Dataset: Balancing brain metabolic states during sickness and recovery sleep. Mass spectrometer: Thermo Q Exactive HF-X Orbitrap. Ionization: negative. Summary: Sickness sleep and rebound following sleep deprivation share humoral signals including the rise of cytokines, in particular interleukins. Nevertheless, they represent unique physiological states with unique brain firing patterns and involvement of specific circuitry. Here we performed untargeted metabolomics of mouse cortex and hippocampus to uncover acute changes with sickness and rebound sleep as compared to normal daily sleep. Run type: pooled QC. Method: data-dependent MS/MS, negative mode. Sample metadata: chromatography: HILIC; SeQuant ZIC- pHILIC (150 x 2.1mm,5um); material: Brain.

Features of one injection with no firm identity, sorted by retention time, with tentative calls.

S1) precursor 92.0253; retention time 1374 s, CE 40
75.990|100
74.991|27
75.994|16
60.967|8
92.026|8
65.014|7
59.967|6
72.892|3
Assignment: Best ion formula, uncertain: C4H2N3-. May be an in-source fragment. Much of the strong signal is not assigned to this ion. The spectrum may be mixed.

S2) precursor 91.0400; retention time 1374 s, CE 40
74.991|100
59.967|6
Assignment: Best ion formula, uncertain: C3H7O3-. A better scan would help confirm this. Much of the strong signal is not assigned to this ion. The spectrum may be mixed.

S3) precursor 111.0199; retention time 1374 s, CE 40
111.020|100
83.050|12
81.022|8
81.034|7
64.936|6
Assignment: Likely formula C4H4N2O2 ([M-H]-, ion C4H3N2O2-). The spectrum may be mixed.
